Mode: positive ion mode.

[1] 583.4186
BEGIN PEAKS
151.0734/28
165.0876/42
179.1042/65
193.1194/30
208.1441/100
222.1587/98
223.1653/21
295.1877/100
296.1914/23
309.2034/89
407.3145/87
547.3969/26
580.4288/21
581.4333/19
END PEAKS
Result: Mass differences fit 2 H2O to 547.3969. RT = 6.0 min

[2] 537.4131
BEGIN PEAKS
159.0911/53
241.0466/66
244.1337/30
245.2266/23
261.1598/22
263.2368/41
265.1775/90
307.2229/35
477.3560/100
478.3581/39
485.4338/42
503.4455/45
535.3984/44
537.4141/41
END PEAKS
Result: Low-mass fragments fit 159.0911 C10H11N2+. Often a marker: 159.0911 (tryptophan immonium); isomers are possible. RT = 6.0 min

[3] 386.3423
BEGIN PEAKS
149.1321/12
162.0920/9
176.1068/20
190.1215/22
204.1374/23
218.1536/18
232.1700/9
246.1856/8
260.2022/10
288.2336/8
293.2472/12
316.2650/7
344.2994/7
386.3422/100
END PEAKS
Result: Tentative composition C26H44NO+. RT = 5.8 min.
Annotated peaks: 386.3422 C26H44NO+ precursor | 246.1856 C16H24NO+ | 232.1700 C15H22NO+ | 218.1536 C14H20NO+ | 204.1374 C13H18NO+ | 190.1215 C12H16NO+ | 176.1068 C11H14NO+ | 162.0920 C10H12NO+

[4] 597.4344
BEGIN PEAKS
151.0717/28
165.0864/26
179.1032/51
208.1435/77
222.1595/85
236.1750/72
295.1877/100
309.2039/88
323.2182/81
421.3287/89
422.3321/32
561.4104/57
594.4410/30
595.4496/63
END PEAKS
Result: Mass differences fit 2 H2O to 561.4104. RT = 6.2 min

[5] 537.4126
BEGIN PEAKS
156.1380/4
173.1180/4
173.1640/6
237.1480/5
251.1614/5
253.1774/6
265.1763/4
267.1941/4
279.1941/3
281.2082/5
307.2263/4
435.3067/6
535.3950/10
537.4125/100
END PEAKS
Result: Low-mass fragments fit 156.1380 C9H18NO+. RT = 6.4 min

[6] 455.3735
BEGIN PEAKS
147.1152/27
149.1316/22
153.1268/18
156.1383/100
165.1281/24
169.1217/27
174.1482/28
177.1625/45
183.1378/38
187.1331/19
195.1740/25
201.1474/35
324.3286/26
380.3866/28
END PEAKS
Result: Low-mass fragments fit 156.1383 C9H18NO+. RT = 6.1 min

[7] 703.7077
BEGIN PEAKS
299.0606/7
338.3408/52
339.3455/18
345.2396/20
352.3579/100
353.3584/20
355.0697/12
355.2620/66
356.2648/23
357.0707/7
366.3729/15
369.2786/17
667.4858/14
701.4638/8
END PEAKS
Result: The ion at 352.3579 would be the monomer if this is a proton-bound dimer. Candidate ion formulas, none certain: C46H91N2O2+ (score 0.60, explains 51%). Top candidate: [M+H]+ of C46H90N2O2. Under C46H91N2O2+: fragment formulas: 366.3729 C24H48NO+, 352.3579 C23H46NO+, 338.3408 C22H44NO+. RT = 6.0 min

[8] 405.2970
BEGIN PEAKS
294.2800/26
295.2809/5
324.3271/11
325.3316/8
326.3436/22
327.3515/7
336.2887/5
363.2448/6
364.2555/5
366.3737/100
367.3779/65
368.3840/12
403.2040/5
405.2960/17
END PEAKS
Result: Tentative composition C23H42NaO4+. Another ion of the same compound would help confirm this. Much of the strong signal is not assigned to this ion. RT = 6.2 min

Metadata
Acquired on: maXis
Run type: standard
Material: synthetic acyl ester mixture with fatty acid C19:1
Method: LC-MS/MS, maXis Q-ToF, positive mode
Title: Synthetic mixtures of acyl esters
